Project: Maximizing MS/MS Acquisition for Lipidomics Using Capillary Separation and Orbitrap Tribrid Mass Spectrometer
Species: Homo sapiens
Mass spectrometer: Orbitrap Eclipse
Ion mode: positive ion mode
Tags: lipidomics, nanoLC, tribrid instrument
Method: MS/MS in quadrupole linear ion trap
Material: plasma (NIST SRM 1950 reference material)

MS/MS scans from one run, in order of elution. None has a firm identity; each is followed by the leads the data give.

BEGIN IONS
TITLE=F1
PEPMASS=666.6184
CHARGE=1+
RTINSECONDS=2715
68.9840 2
71.0190 2
81.0740 3
83.0221 3
95.1230 3
121.0971 3
135.1790 9
147.0770 9
148.0921 2
149.0901 5
161.1250 9
175.1650 9
189.1111 3
203.2520 3
205.1510 2
207.1240 2
215.1720 5
219.1451 3
233.1630 4
243.1800 4
247.2950 2
257.2000 5
259.1830 5
273.2640 4
287.2460 7
369.3710 100 C24H49O2+
370.3781 25
371.3791 12
END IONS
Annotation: Likely formula C45H76O2 ([M+NH4]+, ion C45H80NO2+). Likely class: Steroids and steroid derivatives. A better scan would help confirm this. Estimated probability 0.92.

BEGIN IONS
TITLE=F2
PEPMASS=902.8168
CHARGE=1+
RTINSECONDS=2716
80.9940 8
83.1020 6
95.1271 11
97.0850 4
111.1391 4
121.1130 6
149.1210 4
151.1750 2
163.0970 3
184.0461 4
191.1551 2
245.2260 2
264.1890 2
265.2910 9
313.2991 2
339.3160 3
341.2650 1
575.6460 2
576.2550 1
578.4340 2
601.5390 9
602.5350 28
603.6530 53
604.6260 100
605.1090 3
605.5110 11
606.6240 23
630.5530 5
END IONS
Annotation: Tentative composition C57H108NO6+.

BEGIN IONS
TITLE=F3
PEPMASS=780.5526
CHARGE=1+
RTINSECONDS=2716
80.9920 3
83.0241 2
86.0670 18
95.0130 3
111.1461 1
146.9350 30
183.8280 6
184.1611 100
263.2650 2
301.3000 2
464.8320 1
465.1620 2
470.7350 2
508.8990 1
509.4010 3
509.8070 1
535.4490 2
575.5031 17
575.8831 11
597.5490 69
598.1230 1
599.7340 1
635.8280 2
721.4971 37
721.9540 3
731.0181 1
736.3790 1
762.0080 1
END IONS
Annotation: Ion formula C42H80NNaO8P+; adduct and structure open. A better scan would help confirm this. Some main peaks are unassigned, so the spectrum may be mixed.

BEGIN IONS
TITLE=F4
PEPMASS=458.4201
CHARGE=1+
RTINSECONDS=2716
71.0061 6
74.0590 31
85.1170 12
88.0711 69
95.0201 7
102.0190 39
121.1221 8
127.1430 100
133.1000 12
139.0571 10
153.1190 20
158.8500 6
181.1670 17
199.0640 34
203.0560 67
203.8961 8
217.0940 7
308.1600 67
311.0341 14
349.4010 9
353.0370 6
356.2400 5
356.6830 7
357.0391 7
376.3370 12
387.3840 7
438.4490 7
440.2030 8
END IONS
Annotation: Tentative composition C27H56NO4+. Some main peaks are unassigned, so the spectrum may be mixed.

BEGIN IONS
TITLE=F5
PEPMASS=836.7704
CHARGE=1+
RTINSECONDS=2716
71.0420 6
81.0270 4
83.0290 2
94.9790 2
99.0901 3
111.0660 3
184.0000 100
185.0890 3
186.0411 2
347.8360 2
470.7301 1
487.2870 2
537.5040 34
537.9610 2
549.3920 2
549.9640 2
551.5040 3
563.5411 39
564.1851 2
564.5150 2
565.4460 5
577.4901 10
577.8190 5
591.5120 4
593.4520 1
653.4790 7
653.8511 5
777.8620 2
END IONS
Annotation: Tentative composition C52H102NO6+.

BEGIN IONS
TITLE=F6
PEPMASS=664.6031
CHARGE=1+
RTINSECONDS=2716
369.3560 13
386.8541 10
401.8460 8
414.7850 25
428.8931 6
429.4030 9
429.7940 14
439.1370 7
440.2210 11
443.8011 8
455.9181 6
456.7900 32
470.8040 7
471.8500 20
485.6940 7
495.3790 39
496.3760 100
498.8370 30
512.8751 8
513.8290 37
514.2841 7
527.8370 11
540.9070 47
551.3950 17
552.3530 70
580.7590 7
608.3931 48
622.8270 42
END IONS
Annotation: Tentative composition C45H78NO2+. Some main peaks are unassigned, so the spectrum may be mixed.

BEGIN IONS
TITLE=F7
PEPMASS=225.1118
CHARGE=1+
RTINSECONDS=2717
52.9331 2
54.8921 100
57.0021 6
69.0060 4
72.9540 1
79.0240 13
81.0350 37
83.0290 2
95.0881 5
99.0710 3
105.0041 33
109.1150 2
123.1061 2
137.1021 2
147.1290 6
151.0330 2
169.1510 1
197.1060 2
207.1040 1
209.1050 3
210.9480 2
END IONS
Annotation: Ion formula C12H17O4+; adduct and structure open. A better scan would help confirm this.

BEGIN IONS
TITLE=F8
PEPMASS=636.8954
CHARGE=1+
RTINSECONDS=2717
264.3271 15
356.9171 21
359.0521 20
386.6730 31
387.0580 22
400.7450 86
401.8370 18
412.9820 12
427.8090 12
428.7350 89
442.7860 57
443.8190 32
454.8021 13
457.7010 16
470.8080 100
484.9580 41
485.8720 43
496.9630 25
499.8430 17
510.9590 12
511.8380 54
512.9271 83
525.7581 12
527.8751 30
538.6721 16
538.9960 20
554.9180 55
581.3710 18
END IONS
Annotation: Reads as inorganic or metal-containing ion. Estimated probability 0.65.

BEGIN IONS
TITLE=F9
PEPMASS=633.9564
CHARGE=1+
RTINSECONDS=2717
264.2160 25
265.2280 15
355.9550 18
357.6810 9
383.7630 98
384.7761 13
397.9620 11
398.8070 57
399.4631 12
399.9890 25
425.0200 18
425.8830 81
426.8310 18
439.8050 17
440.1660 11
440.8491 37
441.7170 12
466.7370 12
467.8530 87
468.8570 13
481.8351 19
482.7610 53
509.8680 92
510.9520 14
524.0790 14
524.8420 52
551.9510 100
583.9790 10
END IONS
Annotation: Reads as inorganic or metal-containing ion. Estimated probability 0.65.

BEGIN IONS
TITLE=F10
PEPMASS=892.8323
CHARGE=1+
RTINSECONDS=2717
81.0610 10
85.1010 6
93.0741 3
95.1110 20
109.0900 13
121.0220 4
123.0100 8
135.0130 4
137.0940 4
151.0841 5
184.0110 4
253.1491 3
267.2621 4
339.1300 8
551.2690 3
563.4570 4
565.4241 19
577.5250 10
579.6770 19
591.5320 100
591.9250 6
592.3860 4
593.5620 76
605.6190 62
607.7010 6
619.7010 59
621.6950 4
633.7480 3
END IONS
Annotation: Tentative composition C56H110NO6+.

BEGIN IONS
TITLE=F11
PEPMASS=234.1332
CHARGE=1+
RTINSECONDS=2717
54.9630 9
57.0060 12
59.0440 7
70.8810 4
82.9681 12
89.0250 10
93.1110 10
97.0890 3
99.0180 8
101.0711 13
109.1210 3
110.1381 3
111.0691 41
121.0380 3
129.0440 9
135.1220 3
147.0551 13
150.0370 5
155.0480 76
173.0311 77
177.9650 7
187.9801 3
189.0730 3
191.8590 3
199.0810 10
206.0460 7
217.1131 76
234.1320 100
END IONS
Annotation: No annotation.

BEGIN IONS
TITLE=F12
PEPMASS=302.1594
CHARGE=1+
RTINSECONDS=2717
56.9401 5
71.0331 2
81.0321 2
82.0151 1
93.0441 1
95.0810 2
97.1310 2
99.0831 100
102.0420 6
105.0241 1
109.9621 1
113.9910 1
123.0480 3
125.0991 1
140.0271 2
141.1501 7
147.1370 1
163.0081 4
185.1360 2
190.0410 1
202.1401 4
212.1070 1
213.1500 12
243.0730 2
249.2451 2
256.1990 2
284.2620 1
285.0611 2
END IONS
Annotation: Ion formula C14H24NO6+; adduct and structure open. A better scan would help confirm this. Some main peaks are unassigned, so the spectrum may be mixed.

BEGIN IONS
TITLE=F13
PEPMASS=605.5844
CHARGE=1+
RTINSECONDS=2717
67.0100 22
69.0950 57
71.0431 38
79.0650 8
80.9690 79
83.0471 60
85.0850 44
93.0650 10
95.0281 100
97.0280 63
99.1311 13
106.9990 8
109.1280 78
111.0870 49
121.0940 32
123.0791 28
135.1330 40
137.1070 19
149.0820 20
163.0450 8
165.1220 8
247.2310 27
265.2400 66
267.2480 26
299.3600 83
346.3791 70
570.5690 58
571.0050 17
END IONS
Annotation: No confident match or formula.

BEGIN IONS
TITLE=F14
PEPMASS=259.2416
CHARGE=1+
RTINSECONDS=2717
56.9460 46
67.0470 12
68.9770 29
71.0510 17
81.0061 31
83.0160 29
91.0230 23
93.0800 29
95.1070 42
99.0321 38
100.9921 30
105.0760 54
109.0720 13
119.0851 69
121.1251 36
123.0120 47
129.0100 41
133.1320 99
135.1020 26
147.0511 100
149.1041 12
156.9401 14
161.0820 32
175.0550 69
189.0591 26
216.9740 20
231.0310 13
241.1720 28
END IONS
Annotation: No annotation.

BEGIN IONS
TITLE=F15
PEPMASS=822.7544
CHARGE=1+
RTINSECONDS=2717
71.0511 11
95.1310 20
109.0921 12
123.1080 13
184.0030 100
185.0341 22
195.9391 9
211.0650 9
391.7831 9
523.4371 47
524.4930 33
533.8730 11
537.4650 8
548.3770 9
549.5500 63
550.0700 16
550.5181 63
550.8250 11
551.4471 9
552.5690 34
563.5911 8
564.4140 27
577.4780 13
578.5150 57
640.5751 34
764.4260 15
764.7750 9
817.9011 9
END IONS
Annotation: Tentative composition C51H100NO6+.

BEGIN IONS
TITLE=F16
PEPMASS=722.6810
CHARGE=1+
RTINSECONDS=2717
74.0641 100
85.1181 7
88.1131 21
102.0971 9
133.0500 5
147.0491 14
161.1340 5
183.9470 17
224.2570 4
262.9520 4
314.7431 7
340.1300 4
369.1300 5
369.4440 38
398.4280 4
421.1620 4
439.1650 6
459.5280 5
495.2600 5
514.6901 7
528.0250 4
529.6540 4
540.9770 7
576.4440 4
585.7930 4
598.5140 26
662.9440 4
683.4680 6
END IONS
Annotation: Tentative composition C49H88NO2+. Some main peaks are unassigned, so the spectrum may be mixed.

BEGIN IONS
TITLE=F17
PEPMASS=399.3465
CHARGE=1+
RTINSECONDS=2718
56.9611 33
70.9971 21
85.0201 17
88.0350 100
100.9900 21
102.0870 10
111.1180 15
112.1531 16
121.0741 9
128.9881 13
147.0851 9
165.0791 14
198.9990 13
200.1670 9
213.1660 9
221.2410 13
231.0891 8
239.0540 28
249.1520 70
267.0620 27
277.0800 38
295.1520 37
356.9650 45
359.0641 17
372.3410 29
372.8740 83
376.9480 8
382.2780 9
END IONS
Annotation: Unassigned.

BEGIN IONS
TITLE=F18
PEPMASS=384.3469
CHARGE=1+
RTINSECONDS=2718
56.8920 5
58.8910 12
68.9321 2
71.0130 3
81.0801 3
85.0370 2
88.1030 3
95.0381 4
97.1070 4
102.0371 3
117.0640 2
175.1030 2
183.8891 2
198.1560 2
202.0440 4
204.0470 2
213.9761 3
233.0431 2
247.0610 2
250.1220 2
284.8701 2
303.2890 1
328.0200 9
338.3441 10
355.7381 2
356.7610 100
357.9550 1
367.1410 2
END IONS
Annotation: Tentative composition C23H46NO3+. Some main peaks are unassigned, so the spectrum may be mixed.

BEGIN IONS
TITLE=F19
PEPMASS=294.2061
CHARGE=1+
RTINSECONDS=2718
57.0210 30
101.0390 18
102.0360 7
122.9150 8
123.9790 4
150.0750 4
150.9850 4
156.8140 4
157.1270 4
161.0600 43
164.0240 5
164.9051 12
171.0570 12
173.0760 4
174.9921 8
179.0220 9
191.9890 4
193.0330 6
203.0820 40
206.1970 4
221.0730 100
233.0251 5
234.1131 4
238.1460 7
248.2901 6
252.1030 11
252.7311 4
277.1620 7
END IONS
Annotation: Tentative composition C17H28NO3+. Some main peaks are unassigned, so the spectrum may be mixed.
